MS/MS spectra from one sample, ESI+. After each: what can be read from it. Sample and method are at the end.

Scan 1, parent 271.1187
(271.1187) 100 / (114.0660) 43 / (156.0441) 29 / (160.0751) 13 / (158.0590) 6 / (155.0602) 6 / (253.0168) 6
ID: Formula candidates: C14H15N4O2+, score 0.28. RT 5.1 min.

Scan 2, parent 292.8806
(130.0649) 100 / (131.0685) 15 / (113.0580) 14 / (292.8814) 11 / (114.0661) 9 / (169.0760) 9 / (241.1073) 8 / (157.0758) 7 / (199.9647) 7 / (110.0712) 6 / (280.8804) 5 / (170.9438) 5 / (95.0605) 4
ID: No annotation. RT 5.1 min.

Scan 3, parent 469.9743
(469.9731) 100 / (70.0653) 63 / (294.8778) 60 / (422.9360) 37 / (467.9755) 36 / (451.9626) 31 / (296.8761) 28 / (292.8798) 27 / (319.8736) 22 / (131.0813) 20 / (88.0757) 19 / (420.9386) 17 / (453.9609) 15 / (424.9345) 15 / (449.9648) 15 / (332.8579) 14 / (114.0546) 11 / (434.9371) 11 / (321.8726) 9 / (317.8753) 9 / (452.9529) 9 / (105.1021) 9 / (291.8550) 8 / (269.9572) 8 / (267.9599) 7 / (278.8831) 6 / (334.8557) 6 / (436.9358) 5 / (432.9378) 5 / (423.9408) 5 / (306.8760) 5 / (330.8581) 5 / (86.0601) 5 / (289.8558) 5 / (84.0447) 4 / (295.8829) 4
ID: Reads as inorganic or metal-containing ion. Estimated probability 0.80. RT 5.1 min.

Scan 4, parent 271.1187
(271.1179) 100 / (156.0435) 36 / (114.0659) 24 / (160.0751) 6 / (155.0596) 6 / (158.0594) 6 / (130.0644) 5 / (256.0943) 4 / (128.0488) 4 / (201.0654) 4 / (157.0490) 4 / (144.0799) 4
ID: Formula candidates: C14H15N4O2+, score 0.08. RT 5.1 min.

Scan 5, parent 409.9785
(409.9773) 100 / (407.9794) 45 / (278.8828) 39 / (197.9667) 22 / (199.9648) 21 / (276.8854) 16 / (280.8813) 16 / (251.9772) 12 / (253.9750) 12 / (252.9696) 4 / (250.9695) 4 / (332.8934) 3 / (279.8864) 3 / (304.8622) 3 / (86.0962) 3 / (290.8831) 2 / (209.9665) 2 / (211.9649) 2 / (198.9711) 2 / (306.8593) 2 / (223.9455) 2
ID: Reads as inorganic or metal-containing ion. Estimated probability 0.80. RT 5.1 min.

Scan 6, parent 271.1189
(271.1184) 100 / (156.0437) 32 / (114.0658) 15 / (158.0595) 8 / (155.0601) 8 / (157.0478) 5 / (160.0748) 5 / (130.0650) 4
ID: Low-mass fragments fit 130.0650 C9H8N+. Formula candidates: C14H15N4O2+, score 0.30. RT 5.1 min.

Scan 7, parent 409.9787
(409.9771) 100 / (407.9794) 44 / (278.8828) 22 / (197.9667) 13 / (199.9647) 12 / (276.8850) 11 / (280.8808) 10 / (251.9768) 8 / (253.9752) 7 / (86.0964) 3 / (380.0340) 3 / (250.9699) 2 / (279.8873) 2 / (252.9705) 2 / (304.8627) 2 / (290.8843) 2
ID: Reads as inorganic or metal-containing ion. Estimated probability 0.80. RT 5.1 min.

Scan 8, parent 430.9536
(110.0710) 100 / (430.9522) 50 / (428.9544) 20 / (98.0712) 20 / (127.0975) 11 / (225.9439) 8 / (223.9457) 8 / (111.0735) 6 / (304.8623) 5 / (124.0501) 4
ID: Low-mass fragments fit 127.0975 C5H11N4+, 110.0710 C5H8N3+, 98.0712 C4H8N3+. Often a marker: 110.0710 (histidine immonium); isomers are possible. RT 5.1 min.

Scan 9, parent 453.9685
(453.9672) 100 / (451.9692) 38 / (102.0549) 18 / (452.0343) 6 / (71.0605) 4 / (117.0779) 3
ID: Low-mass fragments fit 102.0549 C4H8NO2+, 71.0605 C3H7N2+. RT 5.1 min.

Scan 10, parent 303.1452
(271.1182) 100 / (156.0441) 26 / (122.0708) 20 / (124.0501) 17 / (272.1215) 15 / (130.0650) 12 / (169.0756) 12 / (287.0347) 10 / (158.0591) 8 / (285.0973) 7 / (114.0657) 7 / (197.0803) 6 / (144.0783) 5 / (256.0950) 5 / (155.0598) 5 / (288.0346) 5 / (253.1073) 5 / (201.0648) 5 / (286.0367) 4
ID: Reads as metal adduct ion. Estimated probability 0.53. RT 5.1 min.

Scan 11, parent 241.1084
(241.1082) 100 <C13H13N4O+ precursor> / (157.0758) 32 <C10H9N2+ loss of C3H4N2O> / (155.0604) 16 <C10H7N2+ loss of C3H6N2O> / (130.0650) 13 <C9H8N+> / (159.0553) 4 <C9H7N2O+ loss of C4H6N2> / (185.0711) 3 <C11H9N2O+ loss of C2H4N2> / (158.0796) 3 / (196.0871) 3 <C12H10N3+ loss of CH3NO> / (167.0602) 3 <C11H7N2+ loss of C2H6N2O> / (156.0663) 2 / (132.0443) 2 <C8H6NO+> / (182.0715) 2 <C11H8N3+ loss of C2H5NO> / (114.0664) 2 <C4H8N3O+>
ID: Likely formula C13H12N4O ([M+H]+, ion C13H13N4O+). Estimated probability 0.89. RT 5.1 min.
Possible structures for C13H12N4O [M+H]+ (probability): CN1C(=N)NC(=Cc2c[nH]c3ccccc23)C1=O (0.25); CNc1nc(O)c(C=C2C=Nc3ccccc32)[nH]1 (0.19); 5-isoquinolin-4-yl-2-methyliminoimidazolidin-4-one, CN=C1NC(=O)C(c2cncc3ccccc23)N1 (0.07); CN1C(=N)NC(=O)C1=Cc1c[nH]c2ccccc12 (0.05); other (0.44)

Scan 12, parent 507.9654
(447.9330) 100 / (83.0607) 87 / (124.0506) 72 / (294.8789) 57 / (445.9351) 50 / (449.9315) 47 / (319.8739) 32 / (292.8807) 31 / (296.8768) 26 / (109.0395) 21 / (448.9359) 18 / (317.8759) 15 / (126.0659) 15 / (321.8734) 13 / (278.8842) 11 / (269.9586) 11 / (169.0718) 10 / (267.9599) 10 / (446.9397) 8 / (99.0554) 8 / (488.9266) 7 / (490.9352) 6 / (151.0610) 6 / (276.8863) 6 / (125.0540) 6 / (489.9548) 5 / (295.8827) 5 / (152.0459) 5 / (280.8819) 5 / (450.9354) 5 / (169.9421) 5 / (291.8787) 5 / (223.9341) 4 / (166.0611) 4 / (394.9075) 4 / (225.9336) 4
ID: Reads as inorganic or metal-containing ion. Estimated probability 0.80. RT 5.1 min.

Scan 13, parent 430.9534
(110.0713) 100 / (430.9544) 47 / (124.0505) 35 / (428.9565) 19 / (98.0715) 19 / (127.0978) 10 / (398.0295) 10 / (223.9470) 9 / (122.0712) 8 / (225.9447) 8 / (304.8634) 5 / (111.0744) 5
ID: Low-mass fragments fit 127.0978 C5H11N4+, 124.0505 C5H6N3O+, 122.0712 C6H8N3+, 110.0713 C5H8N3+, 98.0715 C4H8N3+. Often a marker: 110.0713 (histidine immonium); isomers are possible. RT 5.2 min.

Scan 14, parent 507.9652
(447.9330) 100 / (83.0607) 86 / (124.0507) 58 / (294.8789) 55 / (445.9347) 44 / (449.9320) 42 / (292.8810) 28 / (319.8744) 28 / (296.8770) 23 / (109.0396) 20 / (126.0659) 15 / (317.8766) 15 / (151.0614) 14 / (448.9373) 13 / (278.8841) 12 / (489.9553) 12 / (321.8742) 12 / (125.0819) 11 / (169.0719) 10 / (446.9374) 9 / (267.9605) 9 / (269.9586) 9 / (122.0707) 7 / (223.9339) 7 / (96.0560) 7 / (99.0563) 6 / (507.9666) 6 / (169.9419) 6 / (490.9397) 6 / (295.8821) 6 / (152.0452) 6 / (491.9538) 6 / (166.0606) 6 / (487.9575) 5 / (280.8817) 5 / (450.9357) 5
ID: Reads as inorganic or metal-containing ion. Estimated probability 0.80. RT 5.2 min.

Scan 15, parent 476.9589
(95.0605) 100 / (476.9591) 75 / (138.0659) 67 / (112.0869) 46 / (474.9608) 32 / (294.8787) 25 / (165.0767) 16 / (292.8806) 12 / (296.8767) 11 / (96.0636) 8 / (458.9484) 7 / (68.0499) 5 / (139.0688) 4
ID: Low-mass fragments fit 138.0659 C6H8N3O+, 112.0869 C5H10N3+, 95.0605 C5H7N2+. RT 5.2 min.

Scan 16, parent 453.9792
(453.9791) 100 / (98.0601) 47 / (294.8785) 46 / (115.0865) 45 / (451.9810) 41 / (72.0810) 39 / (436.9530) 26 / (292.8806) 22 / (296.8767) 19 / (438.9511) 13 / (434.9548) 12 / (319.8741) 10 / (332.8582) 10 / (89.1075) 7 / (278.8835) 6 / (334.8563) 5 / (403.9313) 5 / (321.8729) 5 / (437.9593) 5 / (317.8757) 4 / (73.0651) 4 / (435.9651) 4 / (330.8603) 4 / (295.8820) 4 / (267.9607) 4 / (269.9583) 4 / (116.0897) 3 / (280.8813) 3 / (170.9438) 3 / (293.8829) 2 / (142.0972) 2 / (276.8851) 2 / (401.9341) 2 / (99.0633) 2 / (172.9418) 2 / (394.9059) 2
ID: Reads as inorganic or metal-containing ion. Estimated probability 0.80. RT 5.2 min.

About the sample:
Sample origin: Verongula (sponge)
Run details: extract: dichloromethane-methanol (1:1); material: frozen sponge tissue; method: C18 reversed phase, positive ESI, Bruker ImpactII Qq-TOF
Project: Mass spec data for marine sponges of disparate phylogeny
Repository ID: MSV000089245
